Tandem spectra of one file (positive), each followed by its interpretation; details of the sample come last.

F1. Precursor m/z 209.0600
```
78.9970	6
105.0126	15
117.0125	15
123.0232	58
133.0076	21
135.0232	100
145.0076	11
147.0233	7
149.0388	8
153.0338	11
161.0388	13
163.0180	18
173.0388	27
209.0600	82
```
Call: Formula candidates: C14H9O2+ (score 0.81, explains 69%). Mass differences fit 2 H2O to 173.0388, C2H6O to 163.0180. Retention time: 1.7 min.

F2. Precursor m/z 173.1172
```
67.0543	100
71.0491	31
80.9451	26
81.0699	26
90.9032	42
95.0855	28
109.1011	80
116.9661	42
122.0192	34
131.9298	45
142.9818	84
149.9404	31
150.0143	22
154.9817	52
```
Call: Mass differences fit CH2O2 + H2O to 109.1011. By mass alone: 109.1011 C8H13+, 95.0855 C7H11+, 81.0699 C6H9+, 71.0491 C4H7O+, 67.0543 C5H7+. Retention time: 1.8 min.

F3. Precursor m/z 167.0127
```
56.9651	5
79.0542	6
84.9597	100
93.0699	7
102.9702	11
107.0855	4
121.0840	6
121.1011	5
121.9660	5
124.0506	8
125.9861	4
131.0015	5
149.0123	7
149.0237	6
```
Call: Likely calcium adduct ion: CaC5H7N2O2+. This scan alone may not settle the call. (p = 0.74). Retention time: 1.8 min.

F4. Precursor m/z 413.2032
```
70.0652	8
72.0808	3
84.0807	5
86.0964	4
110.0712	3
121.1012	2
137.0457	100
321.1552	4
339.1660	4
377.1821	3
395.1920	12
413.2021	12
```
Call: Formula candidates: C18H29N4O7+ (score 0.39, explains 100%). Mass differences fit H2O to 395.1920. By mass alone: 137.0457 C5H5N4O+, 70.0652 C4H8N+. Retention time: 2.2 min.

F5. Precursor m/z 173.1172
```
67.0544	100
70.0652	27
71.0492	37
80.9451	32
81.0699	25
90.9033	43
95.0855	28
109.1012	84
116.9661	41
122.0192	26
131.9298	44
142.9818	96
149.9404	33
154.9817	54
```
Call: Mass differences fit CH2O2 + H2O to 109.1012. By mass alone: 109.1012 C8H13+, 95.0855 C7H11+, 81.0699 C6H9+, 71.0492 C4H7O+, 67.0544 C5H7+. Retention time: 1.3 min.

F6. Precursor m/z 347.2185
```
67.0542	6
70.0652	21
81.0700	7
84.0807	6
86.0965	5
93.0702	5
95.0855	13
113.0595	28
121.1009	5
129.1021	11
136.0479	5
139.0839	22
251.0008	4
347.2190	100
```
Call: By mass alone: 129.1021 C6H13N2O+, 113.0595 C6H9O2+, 95.0855 C7H11+, 93.0702 C7H9+, 86.0965 C5H12N+, 84.0807 C5H10N+, 81.0700 C6H9+, 70.0652 C4H8N+, 67.0542 C5H7+. Retention time: 1.7 min.

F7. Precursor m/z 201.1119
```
57.0337	24 C3H5O+
57.0701	32 C4H9+
67.0544	23 C5H7+
79.0542	18 C6H7+
80.9451	14
81.0699	100 C6H9+
95.0855	27 C7H11+
114.0550	13
116.9661	40
127.0754	13 C7H11O2+
142.9817	21
170.9766	55
182.9766	55
201.1104	13 C10H17O4+ (precursor)
```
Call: Best ion formula, uncertain: C10H17O4+. (p = 0.53). Retention time: 1.6 min.

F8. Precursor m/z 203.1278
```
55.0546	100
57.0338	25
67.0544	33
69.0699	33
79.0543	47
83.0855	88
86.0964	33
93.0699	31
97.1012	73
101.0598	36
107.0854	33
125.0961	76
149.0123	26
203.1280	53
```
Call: By mass alone: 125.0961 C8H13O+, 101.0598 C5H9O2+, 97.1012 C7H13+, 86.0964 C5H12N+, 83.0855 C6H11+, 69.0699 C5H9+, 67.0544 C5H7+, 57.0338 C3H5O+, 55.0546 C4H7+. Retention time: 1.8 min.

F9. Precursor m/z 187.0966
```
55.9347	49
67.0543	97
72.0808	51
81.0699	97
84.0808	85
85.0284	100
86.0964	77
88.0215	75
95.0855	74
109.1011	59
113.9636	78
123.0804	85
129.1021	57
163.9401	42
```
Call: Mass differences fit CH2O2 + H2O to 123.0804. By mass alone: 129.1021 C6H13N2O+, 123.0804 C8H11O+, 109.1011 C8H13+, 95.0855 C7H11+, 85.0284 C4H5O2+, 84.0808 C5H10N+, 81.0699 C6H9+, 67.0543 C5H7+. Retention time: 2.1 min.

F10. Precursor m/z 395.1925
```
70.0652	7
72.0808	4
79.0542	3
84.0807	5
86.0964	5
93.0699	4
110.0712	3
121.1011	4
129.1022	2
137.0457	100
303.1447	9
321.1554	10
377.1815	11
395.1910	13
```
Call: Formula candidates: C18H27N4O6+ (score 0.56, explains 100%). If right, neutral C18H26N4O6, [M+H]+. Under C18H27N4O6+: fragments: 377.1815 C18H25N4O5+, 321.1554 C15H21N4O4+, 303.1447 C15H19N4O3+, 137.0457 C5H5N4O+, 86.0964 C5H12N+, 84.0807 C5H10N+, 70.0652 C4H8N+. Mass differences fit H2O to 377.1815. Retention time: 2.2 min.

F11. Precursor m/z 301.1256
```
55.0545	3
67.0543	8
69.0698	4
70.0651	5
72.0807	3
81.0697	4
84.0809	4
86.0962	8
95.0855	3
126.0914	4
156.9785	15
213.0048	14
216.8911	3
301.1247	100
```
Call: By mass alone: 126.0914 C7H12NO+, 95.0855 C7H11+, 86.0962 C5H12N+, 84.0809 C5H10N+, 81.0697 C6H9+, 72.0807 C4H10N+, 70.0651 C4H8N+, 69.0698 C5H9+, 67.0543 C5H7+, 55.0545 C4H7+. Retention time: 1.7 min.

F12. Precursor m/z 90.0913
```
56.9651	59
70.0126	5
70.0651	7
72.0808	100 C4H10N+
79.0179	10
88.0229	2
90.0913	54 C4H12NO+ (precursor)
```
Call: [M+H]+ of C4H11NO; a weak lead is Dimethylethanolamine, CN(C)CCO or something close to it. Class: Organonitrogen compounds. (p = 0.51). Retention time: 1.3 min.
Candidates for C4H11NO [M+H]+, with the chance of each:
- Dimethylethanolamine, CN(C)CCO 49%
- other 51%

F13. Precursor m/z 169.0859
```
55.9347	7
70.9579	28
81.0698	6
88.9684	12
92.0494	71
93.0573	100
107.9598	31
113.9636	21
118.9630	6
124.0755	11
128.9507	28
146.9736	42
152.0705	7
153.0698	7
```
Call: By mass alone: 124.0755 C7H10NO+, 92.0494 C6H6N+, 81.0698 C6H9+. Retention time: 1.3 min.

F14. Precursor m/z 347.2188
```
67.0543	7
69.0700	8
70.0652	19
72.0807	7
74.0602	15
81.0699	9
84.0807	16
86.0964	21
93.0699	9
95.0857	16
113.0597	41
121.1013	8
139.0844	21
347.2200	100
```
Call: By mass alone: 113.0597 C6H9O2+, 95.0857 C7H11+, 93.0699 C7H9+, 86.0964 C5H12N+, 84.0807 C5H10N+, 81.0699 C6H9+, 74.0602 C3H8NO+, 72.0807 C4H10N+, 70.0652 C4H8N+, 69.0700 C5H9+, 67.0543 C5H7+. Retention time: 1.0 min.

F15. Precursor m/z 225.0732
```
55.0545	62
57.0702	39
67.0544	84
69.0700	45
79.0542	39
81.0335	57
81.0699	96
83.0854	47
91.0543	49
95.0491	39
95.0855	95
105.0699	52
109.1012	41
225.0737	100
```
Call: By mass alone: 95.0855 C7H11+, 95.0491 C6H7O+, 83.0854 C6H11+, 81.0699 C6H9+, 81.0335 C5H5O+, 79.0542 C6H7+, 69.0700 C5H9+, 67.0544 C5H7+, 57.0702 C4H9+, 55.0545 C4H7+. Retention time: 2.0 min.

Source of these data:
Organism or sample type: Mus musculus
Acquired on: Q Exactive
Preparation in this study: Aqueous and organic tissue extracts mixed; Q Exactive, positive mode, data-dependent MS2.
This injection: method: Q Exactive, positive mode, ddMS2; material: oesophagus tissue; extract: aqueous and organic extracts mixed
Title: Mice GIMap Oesophagus Positive
